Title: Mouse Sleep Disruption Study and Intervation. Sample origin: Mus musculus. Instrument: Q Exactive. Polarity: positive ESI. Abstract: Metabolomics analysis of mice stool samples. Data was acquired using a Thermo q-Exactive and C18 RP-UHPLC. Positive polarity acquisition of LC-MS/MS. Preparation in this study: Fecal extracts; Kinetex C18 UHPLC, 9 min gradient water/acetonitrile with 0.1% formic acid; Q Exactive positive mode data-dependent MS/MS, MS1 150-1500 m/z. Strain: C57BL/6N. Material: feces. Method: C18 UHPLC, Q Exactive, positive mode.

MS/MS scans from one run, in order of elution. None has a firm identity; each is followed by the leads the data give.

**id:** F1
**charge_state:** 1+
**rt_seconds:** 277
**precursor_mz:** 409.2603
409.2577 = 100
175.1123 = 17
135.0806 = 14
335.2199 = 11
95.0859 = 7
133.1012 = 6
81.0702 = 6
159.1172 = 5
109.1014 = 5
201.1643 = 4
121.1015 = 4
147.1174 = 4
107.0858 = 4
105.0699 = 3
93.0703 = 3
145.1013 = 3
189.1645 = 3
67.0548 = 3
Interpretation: By mass alone: 159.1172 C12H15+, 147.1174 C11H15+, 109.1014 C8H13+, 107.0858 C8H11+, 105.0699 C8H9+, 95.0859 C7H11+, 93.0703 C7H9+, 81.0702 C6H9+. Tentative formulas, best first: C23H37O6+ (100% of fragment height). The first would be C23H36O6 as [M+H]+.

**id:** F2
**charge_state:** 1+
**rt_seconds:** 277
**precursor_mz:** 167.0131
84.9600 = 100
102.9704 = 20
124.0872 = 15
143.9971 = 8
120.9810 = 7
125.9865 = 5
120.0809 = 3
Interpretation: Reads as inorganic or metal-containing ion. Estimated probability 0.80.

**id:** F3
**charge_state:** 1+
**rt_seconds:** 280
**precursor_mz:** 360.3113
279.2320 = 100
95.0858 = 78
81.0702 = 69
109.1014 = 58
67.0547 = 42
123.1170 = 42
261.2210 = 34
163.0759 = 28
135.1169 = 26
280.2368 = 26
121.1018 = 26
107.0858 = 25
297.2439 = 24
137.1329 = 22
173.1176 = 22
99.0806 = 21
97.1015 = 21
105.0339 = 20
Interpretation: Likely formula C20H38O4 ([M+NH4]+, ion C20H42NO4+). Estimated probability 0.87.

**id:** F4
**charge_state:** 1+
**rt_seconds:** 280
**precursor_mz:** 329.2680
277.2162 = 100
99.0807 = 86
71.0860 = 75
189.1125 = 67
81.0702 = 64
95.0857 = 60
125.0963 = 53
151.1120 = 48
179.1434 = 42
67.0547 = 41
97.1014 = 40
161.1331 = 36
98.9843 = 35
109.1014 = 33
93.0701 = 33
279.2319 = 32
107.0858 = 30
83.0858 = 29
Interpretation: Tentatively the lipid FA 18:1;O2 methyl ester (C19H36O4, [M+H]+). Estimated probability 0.68.

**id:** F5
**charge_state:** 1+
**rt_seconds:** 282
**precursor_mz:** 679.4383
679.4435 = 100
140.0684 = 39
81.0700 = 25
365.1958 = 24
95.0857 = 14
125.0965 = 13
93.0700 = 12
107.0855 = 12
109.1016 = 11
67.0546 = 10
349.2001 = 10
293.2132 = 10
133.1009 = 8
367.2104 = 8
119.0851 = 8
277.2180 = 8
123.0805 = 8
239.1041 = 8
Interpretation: By mass alone: 119.0851 C9H11+, 109.1016 C8H13+, 107.0855 C8H11+, 95.0857 C7H11+, 93.0700 C7H9+, 81.0700 C6H9+, 67.0546 C5H7+.

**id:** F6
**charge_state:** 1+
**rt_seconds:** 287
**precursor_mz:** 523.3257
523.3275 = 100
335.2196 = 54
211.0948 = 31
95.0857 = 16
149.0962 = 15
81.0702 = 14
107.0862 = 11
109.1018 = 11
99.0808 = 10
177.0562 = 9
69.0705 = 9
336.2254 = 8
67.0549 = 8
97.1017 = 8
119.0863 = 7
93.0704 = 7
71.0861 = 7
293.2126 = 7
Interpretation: Likely formula C27H48O8 ([M+Na]+, ion C27H48NaO8+). Estimated probability 0.73.

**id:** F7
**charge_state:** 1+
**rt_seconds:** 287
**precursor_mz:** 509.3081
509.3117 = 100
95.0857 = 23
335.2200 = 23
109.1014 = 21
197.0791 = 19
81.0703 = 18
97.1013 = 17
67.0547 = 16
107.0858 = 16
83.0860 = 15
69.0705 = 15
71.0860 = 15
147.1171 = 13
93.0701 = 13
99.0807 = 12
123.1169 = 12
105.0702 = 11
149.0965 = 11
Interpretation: By mass alone: 109.1014 C8H13+, 107.0858 C8H11+, 97.1013 C7H13+, 95.0857 C7H11+, 83.0860 C6H11+, 81.0703 C6H9+, 69.0705 C5H9+, 67.0547 C5H7+. Tentative formulas, best first: C28H45O8+ (94% of fragment height); C26H46NaO8+ (100% of fragment height).

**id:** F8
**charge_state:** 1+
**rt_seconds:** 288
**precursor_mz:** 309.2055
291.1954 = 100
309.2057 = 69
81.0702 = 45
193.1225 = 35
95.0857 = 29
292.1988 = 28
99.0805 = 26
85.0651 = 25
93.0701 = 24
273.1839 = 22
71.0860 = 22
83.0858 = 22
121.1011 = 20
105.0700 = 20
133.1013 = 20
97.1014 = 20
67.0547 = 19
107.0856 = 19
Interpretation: Losses from the precursor: H2O to 291.1954, 2 H2O to 273.1839. Tentatively the lipid FA 18:4;O2 (C18H28O4, [M+H]+). Estimated probability 0.57.

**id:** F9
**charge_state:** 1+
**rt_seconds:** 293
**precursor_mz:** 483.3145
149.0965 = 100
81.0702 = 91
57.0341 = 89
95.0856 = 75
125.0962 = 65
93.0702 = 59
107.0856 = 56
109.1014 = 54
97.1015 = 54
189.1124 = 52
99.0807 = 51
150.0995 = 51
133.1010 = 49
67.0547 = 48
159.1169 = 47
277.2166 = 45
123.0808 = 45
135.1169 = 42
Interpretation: Tentative composition C30H43O5+. This ion alone may not settle the call. Estimated probability 0.52.

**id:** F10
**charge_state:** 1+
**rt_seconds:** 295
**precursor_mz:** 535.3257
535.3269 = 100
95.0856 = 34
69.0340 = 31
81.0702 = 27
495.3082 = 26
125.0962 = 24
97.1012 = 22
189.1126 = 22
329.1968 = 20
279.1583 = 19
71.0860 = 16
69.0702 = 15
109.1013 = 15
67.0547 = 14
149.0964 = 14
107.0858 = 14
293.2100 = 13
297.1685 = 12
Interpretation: Tentative composition C30H47O8+. A better scan would help confirm this. Estimated probability 0.60.

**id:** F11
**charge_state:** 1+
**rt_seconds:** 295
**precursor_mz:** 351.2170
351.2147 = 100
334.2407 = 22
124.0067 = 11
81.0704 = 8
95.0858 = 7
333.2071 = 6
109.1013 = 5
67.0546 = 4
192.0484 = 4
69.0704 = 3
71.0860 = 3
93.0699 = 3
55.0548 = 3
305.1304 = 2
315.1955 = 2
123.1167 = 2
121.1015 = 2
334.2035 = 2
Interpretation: Losses from the precursor: H2O to 333.2071. By mass alone: 109.1013 C8H13+, 95.0858 C7H11+, 93.0699 C7H9+, 81.0704 C6H9+, 71.0860 C5H11+, 69.0704 C5H9+, 67.0546 C5H7+, 55.0548 C4H7+.

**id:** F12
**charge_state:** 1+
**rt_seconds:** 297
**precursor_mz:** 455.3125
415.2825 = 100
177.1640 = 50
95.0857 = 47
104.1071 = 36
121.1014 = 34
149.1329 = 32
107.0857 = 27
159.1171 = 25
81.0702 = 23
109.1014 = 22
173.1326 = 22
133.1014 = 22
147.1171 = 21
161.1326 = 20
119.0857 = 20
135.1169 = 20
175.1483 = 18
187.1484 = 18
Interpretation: Tentative composition C29H43O4+. Estimated probability 0.72.

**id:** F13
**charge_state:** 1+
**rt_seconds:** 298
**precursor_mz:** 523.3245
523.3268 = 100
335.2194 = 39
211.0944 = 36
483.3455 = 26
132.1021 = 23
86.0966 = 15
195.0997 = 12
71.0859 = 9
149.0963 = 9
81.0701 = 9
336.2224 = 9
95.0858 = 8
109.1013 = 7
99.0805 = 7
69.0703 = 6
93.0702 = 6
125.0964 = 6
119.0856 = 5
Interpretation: By mass alone: 119.0856 C9H11+, 109.1013 C8H13+, 95.0858 C7H11+, 93.0702 C7H9+, 86.0966 C5H12N+, 81.0701 C6H9+, 71.0859 C5H11+, 69.0703 C5H9+.

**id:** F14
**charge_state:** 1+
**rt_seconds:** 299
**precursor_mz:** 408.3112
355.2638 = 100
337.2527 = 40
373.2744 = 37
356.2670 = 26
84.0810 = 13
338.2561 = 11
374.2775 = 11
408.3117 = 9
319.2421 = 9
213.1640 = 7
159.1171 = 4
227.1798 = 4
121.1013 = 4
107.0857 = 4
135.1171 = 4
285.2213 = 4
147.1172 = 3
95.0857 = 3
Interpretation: Losses from the precursor: H2O + NH3 to 373.2744. [M+NH4]+ of C24H38O4; a weak lead is 7alpha-hydroxy-3-oxo-5beta-cholan-24-oate, CC(CCC(=O)O)C1CCC2C3C(O)CC4CC(=O)CCC4(C)C3CCC12C or something close to it. Class: Steroids and steroid derivatives. Estimated probability 0.68.
Chance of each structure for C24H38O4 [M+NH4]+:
  7alpha-hydroxy-3-oxo-5beta-cholan-24-oate, CC(CCC(=O)O)C1CCC2C3C(O)CC4CC(=O)CCC4(C)C3CCC12C 41%
  12alpha-hydroxy-3-oxo-5beta-cholan-24-oate, CC(CCC(=O)O)C1CCC2C3CCC4CC(=O)CCC4(C)C3CC(O)C12C 24%
  3beta-Hydroxy-11-oxo-5beta-cholan-24-oic Acid, CC(CCC(=O)O)C1CCC2C3CCC4CC(O)CCC4(C)C3C(=O)CC12C 6%
  CC(CCC(=O)O)C1CCC2C3CC(=O)C4CC(O)CCC4(C)C3CCC12C 5%
  other 24%
